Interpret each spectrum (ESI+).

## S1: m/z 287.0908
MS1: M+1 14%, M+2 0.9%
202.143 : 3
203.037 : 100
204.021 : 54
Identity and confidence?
Tentative composition C16H15O5+. A better scan would help confirm this. Much of the strong signal is not assigned to this ion. tR 75.6 min. Collision energy 35.

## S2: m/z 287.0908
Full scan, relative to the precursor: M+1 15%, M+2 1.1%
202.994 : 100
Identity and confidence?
Tentative composition C16H15O5+. A better scan would help confirm this. Much of the strong signal is not assigned to this ion. tR 75.6 min. Collision energy 35.

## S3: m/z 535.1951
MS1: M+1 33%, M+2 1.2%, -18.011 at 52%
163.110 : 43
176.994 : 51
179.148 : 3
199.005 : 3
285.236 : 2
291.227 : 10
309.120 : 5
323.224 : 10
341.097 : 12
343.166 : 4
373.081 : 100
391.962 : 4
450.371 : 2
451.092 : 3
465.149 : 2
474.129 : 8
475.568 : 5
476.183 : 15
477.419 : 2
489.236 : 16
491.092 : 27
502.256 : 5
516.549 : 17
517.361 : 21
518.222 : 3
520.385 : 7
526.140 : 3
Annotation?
No confident match or formula. tR 75.6 min. Collision energy 35.

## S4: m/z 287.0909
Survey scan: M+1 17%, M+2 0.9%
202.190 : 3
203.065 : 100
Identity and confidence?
Tentative composition C16H15O5+. A better scan would help confirm this. Much of the strong signal is not assigned to this ion. tR 75.7 min. Collision energy 35.

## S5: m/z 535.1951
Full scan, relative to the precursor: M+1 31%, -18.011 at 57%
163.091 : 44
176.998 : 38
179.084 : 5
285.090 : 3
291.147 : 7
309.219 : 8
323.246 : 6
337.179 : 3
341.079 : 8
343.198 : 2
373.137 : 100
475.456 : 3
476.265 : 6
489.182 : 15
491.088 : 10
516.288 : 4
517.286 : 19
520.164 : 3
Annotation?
Ranked ion formulas (unconfirmed): C29H29F2N4O2S+ (69% of fragment height). tR 75.7 min. Collision energy 35.

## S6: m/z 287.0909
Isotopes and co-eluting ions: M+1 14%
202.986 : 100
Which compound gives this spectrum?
Tentative composition C16H15O5+. A better scan would help confirm this. Much of the strong signal is not assigned to this ion. tR 75.7 min. Collision energy 35.

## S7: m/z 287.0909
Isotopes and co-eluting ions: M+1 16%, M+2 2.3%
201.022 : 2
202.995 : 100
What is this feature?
Tentative composition C16H15O5+. A better scan would help confirm this. Much of the strong signal is not assigned to this ion. tR 75.8 min. Collision energy 35.

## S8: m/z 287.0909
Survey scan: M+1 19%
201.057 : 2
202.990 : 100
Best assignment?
Tentative composition C16H15O5+. A better scan would help confirm this. Much of the strong signal is not assigned to this ion. tR 75.8 min. Collision energy 35.

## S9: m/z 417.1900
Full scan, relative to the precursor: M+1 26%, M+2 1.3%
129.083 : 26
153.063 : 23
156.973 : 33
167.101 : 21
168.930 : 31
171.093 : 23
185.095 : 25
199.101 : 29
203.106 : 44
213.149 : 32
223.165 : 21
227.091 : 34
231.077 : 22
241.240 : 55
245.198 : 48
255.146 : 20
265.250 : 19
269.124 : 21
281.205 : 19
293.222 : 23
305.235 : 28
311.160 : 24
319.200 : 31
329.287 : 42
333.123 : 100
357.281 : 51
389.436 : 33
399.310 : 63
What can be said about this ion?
No annotation. tR 76.2 min. Collision energy 35.

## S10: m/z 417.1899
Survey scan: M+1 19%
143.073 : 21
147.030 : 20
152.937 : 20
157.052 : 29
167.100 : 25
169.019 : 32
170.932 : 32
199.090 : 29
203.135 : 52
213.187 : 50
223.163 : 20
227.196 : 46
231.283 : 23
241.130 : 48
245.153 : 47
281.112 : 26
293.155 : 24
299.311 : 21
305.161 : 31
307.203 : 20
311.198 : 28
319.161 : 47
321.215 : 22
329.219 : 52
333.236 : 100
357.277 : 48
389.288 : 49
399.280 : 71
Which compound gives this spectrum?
No confident match or formula. tR 76.2 min. Collision energy 35.

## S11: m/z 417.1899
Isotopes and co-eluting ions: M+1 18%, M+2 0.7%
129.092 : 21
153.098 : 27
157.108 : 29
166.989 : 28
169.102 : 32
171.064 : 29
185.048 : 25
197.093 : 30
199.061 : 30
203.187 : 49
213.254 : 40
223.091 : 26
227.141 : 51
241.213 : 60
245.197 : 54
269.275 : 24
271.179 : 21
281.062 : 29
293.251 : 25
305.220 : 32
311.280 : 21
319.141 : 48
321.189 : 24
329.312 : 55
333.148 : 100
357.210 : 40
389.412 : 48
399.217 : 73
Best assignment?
Fragments with one fitting formula: 169.102 C13H13+, 157.108 C6H13N4O+. tR 76.3 min. Collision energy 35.

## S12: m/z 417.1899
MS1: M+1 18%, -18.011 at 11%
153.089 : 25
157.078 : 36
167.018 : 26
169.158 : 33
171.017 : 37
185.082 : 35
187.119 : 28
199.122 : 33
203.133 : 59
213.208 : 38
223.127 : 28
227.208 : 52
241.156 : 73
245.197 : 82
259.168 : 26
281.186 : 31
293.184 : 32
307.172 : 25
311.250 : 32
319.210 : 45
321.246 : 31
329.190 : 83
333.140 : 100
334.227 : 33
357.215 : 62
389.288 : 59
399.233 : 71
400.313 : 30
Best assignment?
Unassigned. tR 76.4 min. Collision energy 35.

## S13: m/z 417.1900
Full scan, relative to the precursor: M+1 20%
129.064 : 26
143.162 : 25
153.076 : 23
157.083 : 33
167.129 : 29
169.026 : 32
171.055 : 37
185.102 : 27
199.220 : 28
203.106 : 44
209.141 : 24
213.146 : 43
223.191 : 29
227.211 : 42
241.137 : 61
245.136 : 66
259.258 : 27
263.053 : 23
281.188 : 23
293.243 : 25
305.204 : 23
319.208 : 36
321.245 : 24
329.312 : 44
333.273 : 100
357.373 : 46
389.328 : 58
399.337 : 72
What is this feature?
Fragments with one fitting formula: 167.129 C8H15N4+. tR 76.6 min. Collision energy 35.

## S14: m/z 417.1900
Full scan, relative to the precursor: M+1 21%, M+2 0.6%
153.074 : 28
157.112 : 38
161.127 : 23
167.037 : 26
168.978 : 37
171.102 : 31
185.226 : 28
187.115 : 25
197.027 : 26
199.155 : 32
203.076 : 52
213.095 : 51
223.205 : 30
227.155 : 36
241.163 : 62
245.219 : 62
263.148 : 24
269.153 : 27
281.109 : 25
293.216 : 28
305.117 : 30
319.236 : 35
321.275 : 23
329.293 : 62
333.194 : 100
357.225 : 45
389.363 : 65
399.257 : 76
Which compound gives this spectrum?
Fragments with one fitting formula: 171.102 C9H15O3+. tR 76.6 min. Collision energy 35.

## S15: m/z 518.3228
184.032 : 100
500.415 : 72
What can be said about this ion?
Tentative composition C26H49NO7P+. A better scan would help confirm this. The spectrum may be mixed. tR 76.8 min. Collision energy 35.

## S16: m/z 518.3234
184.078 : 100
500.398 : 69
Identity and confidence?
Tentative composition C26H49NO7P+. A better scan would help confirm this. Much of the strong signal is not assigned to this ion. The spectrum may be mixed. tR 76.9 min. Collision energy 35.

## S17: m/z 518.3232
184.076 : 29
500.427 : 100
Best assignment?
Tentative composition C26H49NO7P+. A better scan would help confirm this. Much of the strong signal is not assigned to this ion. The spectrum may be mixed. tR 77.5 min. Collision energy 35.

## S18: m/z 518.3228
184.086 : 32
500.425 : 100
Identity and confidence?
Tentative composition C26H49NO7P+. A better scan would help confirm this. Much of the strong signal is not assigned to this ion. The spectrum may be mixed. tR 77.5 min. Collision energy 35.

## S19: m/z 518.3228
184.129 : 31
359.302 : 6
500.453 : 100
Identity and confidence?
Tentative composition C26H49NO7P+. A better scan would help confirm this. Much of the strong signal is not assigned to this ion. The spectrum may be mixed. tR 77.6 min. Collision energy 35.

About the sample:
Listed for the study as a whole: Petroselinum crispum, blank sample
Mass spectrometer: LTQ-FT (Thermo Fisher Scientific)
Run details: cultivar: Paramount; organism: Petroselinum crispum; tissue: root
Dataset: LC-MS analysis of parsley
Repository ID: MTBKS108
